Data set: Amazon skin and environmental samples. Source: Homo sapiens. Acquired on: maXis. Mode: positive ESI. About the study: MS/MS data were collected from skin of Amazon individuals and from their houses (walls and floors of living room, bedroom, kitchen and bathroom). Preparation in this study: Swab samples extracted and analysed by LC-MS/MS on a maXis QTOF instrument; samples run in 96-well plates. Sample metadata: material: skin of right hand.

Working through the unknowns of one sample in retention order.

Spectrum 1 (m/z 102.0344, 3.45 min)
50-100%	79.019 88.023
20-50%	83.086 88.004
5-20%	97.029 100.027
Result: No confident formula. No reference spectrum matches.

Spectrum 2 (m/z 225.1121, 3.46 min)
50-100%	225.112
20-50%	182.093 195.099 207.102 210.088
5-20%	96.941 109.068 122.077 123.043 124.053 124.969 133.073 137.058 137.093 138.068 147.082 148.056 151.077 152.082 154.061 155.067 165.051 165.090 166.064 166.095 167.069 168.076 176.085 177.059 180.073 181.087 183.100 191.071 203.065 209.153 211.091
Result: Ion formula probably C12H17O4+.

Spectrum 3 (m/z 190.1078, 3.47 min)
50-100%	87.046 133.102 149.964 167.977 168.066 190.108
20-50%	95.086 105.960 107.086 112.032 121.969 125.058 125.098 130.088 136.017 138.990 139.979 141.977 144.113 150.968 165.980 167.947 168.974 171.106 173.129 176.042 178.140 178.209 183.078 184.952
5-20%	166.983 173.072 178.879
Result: Ion formula probably C8H16NO4+. Some main peaks are unassigned, so the spectrum may be mixed.

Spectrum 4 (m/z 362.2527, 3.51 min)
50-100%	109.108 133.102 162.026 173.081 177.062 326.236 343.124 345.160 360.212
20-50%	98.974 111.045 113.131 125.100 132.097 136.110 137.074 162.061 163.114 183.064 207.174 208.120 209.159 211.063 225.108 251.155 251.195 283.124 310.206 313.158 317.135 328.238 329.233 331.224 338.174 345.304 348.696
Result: Ion formula probably C18H36NO6+. This scan alone may not settle the call. Some main peaks are unassigned, so the spectrum may be mixed.

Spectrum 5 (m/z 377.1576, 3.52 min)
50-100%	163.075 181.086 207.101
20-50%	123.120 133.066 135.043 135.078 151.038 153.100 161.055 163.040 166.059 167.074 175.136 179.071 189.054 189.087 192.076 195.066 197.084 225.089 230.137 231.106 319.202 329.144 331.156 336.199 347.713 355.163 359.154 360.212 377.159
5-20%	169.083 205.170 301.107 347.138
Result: No confident formula. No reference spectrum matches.

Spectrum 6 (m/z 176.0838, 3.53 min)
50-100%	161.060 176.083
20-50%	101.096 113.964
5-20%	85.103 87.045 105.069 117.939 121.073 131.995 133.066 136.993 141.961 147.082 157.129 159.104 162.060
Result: Small ions: 105.069 C8H9+. No confident formula. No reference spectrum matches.

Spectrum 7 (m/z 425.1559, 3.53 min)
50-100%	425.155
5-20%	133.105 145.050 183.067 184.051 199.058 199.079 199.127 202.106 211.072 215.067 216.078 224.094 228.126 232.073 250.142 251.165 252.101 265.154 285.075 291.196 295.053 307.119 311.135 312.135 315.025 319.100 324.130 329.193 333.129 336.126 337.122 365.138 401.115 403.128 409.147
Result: Ion formula probably C22H26NaO7+. This ion alone may not settle the call.

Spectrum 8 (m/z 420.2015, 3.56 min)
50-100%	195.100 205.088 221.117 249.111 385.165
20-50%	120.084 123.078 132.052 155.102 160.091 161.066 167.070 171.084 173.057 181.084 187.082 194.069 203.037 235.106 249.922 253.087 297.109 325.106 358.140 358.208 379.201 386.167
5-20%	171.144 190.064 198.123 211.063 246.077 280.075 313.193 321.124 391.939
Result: Ion formula probably C22H30NO7+.

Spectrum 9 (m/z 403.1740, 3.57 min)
50-100%	173.058 [C9H10NaO2+] 205.085 221.116 [C11H18NaO3+ (C9H10O4 lost)] 249.110 [C12H18NaO4+ (C8H10O3 lost)] 325.101 385.164 [C20H26NaO6+ (H2O lost)]
20-50%	145.065 [C10H9O+] 161.103 167.070 [C9H11O3+] 181.092 189.091 [C12H13O2+] 195.098 [C9H16NaO3+] 209.087 231.099 [C12H16NaO3+ (C8H12O4 lost)] 250.115 265.085 [C17H13O3+ (C3H15NaO4 lost)] 326.105 355.121 357.131 [C18H22NaO6+ (C2H6O lost)] 370.142 386.167
5-20%	157.066 174.064 [C9H11NaO2+•] 187.027 207.064 [C9H12NaO4+ (C11H16O3 lost)] 223.125 252.086 264.203 266.090 295.093 314.126 323.672 344.125 [C17H21NaO6+•] 352.082 359.147 384.262
Result: Ion formula probably C20H28NaO7+. This ion alone may not settle the call. Estimated probability 0.72.

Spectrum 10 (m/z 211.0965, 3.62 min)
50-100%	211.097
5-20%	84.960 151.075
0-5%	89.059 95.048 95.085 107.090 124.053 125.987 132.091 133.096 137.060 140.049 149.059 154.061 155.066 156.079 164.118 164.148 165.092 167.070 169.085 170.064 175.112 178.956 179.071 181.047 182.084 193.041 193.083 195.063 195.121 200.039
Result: The ion is C11H15O4+.

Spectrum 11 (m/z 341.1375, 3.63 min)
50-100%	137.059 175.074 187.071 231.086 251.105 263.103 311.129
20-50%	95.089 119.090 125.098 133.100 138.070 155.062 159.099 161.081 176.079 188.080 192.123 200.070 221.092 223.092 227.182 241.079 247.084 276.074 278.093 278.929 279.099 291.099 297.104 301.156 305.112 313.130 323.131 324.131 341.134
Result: The ion is C20H21O5+. This scan alone may not settle the call. Some main peaks are unassigned, so the spectrum may be mixed.

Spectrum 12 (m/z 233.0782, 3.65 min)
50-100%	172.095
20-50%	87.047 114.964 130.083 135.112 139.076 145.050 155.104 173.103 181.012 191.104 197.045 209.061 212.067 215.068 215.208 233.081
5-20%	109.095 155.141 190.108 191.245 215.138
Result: The ion is C11H14NaO4+. This ion alone may not settle the call. Some main peaks are unassigned, so the spectrum may be mixed.

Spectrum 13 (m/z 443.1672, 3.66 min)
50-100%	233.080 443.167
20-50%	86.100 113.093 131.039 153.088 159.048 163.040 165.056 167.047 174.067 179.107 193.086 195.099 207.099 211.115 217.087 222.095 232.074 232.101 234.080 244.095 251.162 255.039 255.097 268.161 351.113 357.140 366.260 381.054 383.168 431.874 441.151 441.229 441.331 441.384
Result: Ion formula probably C22H28NaO8+.

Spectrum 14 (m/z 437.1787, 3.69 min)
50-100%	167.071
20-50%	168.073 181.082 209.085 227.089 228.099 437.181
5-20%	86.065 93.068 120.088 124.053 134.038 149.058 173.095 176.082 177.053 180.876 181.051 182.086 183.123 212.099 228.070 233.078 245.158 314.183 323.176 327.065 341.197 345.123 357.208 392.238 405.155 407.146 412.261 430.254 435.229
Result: Ion formula probably C22H29O9+. This scan alone may not settle the call.

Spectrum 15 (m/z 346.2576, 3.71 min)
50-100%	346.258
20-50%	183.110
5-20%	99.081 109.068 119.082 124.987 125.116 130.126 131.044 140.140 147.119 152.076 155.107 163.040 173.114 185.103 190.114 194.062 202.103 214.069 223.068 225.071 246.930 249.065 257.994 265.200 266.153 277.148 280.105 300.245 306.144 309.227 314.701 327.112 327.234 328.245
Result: Ion formula probably C18H36NO5+. This scan alone may not settle the call. Some main peaks are unassigned, so the spectrum may be mixed.

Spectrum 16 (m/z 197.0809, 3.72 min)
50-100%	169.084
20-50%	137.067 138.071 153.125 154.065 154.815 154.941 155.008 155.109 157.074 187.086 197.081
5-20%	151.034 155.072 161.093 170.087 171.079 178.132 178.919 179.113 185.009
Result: C10H13O4+; most likely C10H12O4 as [M+H]+. No structure assigned. Some main peaks are unassigned, so the spectrum may be mixed.
